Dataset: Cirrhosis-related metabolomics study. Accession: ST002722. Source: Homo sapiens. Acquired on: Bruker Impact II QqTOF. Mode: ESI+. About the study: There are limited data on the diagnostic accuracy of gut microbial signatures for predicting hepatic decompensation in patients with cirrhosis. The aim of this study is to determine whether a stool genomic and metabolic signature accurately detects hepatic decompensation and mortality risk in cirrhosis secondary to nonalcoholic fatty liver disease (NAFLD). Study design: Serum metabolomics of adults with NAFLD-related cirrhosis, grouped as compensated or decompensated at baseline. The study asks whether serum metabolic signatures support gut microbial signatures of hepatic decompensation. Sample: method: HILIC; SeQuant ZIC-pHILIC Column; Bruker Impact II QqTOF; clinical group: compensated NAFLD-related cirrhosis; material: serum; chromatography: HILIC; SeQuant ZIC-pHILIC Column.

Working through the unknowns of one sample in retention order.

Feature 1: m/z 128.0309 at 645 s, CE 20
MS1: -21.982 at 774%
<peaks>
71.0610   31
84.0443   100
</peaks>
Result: Best ion formula, uncertain: C3H7NNaO3+. This ion alone may not settle the call.

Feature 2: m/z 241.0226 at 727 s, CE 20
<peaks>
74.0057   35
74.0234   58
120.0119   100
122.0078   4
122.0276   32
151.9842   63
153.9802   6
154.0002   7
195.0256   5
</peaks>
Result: Small ions: 74.0234 C2H4NO2+. Candidate ion formulas, none certain: C8H9N4OS2+, score 0.11. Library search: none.

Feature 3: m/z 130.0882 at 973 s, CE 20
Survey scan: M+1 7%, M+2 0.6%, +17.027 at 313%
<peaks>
84.0807   100 <C5H10N+ loss of CH2O2>
85.0838   8
130.0868   17 <precursor>
</peaks>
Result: Ion C6H12NO2+, likely [M+H]+ of C6H11NO2; structure open. Confidence 0.99.
Chance of each structure for C6H11NO2 [M+H]+: Pipecolic acid, O=C(O)C1CCCCN1, p=0.22; cycloleucine, NC1(C(=O)O)CCCC1, p=0.06; 4-Methyl-2-pyroolidine carboxylic acid, CC1CNC(C(=O)O)C1, p=0.03; not listed, p=0.69

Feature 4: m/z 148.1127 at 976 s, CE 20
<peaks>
67.0541   3
84.0808   100 <C5H10N+ loss of C5H4>
85.0841   6
130.0871   16
</peaks>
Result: Best ion formula, uncertain: C10H14N+. Confidence 0.58.

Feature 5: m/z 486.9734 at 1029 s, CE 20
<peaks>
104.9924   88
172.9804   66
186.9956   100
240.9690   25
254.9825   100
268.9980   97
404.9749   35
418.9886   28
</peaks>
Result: Probably not a sample metabolite as such: salt cluster ion, C10H12O10F3Na6+. Confidence 0.77.

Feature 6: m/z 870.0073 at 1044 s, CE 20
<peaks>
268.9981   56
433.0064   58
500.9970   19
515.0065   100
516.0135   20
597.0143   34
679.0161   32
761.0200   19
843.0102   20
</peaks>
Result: Reads as multiply charged ion. This ion alone may not settle the call. Confidence 0.90. The spectrum may be mixed.

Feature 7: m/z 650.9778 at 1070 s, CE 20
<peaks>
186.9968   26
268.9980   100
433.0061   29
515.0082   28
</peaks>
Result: Probably not a sample metabolite as such: salt cluster ion, C14H18O14F3Na8+. Confidence 0.69.

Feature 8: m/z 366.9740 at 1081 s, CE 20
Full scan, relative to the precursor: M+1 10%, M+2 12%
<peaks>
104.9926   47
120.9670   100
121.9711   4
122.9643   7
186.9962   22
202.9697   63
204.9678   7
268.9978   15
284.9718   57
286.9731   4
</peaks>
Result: Probably not a sample metabolite as such: salt cluster ion, C6H12O10PNa4+. Confidence 0.93.

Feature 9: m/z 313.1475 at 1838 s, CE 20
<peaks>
91.0544   100 <C7H7+>
149.0254   31
</peaks>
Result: [M+H]+ of C19H20O4: Benzyl butyl phthalate, CCCCOC(=O)c1ccccc1C(=O)OCc1ccccc1, or an isomer much like it. Confidence 0.99.
Chance of each structure for C19H20O4 [M+H]+: Benzyl butyl phthalate, CCCCOC(=O)c1ccccc1C(=O)OCc1ccccc1, p=0.43; not listed, p=0.57

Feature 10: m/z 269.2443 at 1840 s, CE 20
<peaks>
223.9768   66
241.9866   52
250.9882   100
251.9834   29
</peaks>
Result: Reads as inorganic or metal-containing ion. Confidence 0.80.

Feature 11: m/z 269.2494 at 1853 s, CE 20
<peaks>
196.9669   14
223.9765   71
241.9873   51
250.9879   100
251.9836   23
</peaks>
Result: Reads as inorganic or metal-containing ion. Confidence 0.80.
